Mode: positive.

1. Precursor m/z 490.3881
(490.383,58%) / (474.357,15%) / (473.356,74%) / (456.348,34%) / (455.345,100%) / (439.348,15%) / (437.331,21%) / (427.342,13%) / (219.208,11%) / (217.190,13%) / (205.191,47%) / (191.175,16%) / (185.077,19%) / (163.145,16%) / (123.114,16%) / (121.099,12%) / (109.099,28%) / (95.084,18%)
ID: Ion formula probably C30H52NO4+. It comes off at 12.9 min.

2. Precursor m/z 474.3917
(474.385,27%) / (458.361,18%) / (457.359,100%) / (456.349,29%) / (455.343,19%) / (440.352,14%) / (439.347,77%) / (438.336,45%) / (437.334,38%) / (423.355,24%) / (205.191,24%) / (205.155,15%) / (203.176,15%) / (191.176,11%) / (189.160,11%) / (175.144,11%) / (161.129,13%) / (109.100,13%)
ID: Ion formula probably C30H52NO3+. Much of the strong signal is not assigned to this ion. It comes off at 13.2 min.

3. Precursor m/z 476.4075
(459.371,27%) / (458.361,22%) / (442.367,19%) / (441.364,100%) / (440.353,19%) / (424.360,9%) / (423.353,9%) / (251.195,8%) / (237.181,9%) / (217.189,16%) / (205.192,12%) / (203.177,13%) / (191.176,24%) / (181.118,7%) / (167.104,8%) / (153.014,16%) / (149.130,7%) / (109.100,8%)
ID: Ion formula C30H54NO3+; adduct and structure open. A better scan would help confirm this. It comes off at 13.2 min.

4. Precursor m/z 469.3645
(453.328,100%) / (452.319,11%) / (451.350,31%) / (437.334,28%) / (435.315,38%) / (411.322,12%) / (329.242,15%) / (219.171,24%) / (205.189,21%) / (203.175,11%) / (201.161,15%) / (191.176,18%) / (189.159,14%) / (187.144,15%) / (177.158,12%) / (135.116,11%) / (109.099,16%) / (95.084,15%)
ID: Ion formula probably C31H49O3+. A better scan would help confirm this. Much of the strong signal is not assigned to this ion. It comes off at 12.9 min.

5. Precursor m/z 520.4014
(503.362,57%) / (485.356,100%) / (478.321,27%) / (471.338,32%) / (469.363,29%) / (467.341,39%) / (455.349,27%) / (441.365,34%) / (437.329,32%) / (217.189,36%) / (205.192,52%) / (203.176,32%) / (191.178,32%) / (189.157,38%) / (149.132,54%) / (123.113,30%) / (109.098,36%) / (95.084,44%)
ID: Ion formula probably C31H54NO5+. It comes off at 12.9 min.

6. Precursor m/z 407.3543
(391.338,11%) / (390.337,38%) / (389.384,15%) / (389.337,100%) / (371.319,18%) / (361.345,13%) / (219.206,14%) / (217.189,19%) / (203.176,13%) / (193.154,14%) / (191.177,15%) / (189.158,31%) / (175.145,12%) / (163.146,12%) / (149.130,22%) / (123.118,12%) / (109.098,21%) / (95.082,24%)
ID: Neutral losses: CH2O2 to 361.345. Low-mass fragments fit 123.118 C9H15+. No formula scored well. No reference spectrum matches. It comes off at 13.2 min.

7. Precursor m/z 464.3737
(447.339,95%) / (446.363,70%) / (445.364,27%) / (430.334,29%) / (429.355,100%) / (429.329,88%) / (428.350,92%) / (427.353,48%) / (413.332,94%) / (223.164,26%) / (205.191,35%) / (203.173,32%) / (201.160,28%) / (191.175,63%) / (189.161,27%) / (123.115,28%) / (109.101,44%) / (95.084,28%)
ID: Ion formula probably C28H50NO4+. Much of the strong signal is not assigned to this ion. It comes off at 13.0 min.

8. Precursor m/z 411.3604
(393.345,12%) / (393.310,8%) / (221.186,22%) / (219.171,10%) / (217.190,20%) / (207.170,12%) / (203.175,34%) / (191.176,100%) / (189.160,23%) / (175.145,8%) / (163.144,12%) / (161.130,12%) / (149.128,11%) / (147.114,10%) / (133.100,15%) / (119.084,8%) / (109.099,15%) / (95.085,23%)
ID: Tentative formulas, best first: C24H47N2O3+ (88% of fragment height). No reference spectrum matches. It comes off at 12.9 min.

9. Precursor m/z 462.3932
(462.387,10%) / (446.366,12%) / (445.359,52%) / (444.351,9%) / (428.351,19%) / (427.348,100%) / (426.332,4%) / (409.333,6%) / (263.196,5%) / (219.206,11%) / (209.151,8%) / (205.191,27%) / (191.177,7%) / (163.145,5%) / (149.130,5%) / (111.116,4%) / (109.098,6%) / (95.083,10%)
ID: Tentative formulas, best first: C29H52NO3+ (62% of fragment height). The first would be C29H51NO3 as [M+H]+. Under C29H52NO3+: fragments: 446.366 C28H48NO3+, 209.151 C13H21O2+, 111.116 C8H15+. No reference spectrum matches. It comes off at 13.1 min.

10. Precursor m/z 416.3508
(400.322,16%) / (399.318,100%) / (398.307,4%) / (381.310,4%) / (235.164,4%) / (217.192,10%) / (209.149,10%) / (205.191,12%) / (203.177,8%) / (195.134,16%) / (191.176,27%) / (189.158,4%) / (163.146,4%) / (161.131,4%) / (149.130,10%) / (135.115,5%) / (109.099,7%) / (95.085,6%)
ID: Ion formula C27H46NO2+; adduct and structure open. Much of the strong signal is not assigned to this ion. It comes off at 13.2 min.

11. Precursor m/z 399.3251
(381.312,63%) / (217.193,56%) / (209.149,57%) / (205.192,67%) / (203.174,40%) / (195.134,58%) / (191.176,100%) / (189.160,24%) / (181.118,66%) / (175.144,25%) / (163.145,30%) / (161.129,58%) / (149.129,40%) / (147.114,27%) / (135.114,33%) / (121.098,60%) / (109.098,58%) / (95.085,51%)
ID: Neutral losses: H2O to 381.312. Tentative formulas, best first: C22H43N2O4+ (87% of fragment height). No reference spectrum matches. It comes off at 13.2 min.

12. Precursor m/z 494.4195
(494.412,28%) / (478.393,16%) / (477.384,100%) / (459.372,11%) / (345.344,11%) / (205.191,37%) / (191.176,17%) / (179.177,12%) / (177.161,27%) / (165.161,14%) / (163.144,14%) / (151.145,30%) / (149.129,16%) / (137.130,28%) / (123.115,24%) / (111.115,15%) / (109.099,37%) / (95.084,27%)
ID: Ion formula probably C30H56NO4+. Much of the strong signal is not assigned to this ion. It comes off at 12.9 min.

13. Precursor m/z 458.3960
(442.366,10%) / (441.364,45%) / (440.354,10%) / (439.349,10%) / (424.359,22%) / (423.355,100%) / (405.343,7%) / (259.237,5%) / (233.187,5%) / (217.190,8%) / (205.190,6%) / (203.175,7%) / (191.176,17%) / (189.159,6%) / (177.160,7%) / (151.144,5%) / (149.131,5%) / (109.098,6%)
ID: Ion formula probably C30H52NO2+. Another ion of the same compound would help confirm this. It comes off at 13.0 min.

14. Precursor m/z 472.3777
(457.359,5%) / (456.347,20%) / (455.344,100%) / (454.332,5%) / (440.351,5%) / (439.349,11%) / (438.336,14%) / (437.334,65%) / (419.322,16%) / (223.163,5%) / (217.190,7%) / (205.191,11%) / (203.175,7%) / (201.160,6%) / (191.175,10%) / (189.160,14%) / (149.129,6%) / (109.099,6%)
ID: Ion formula probably C30H50NO3+. A better scan would help confirm this. It comes off at 12.9 min.

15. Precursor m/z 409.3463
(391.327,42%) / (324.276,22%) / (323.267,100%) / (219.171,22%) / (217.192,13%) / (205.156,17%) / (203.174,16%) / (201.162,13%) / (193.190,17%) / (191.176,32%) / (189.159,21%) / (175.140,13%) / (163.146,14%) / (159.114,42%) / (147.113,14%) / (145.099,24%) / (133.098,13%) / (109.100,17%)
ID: Tentative formulas, best first: C24H45N2O3+ (88% of fragment height). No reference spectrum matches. It comes off at 13.1 min.

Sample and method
Source: Euphorbia platyclada
Acquired on: Maxis II q-TOF
Preparation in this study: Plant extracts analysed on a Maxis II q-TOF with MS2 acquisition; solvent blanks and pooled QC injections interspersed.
Project: Various plant parts
Repository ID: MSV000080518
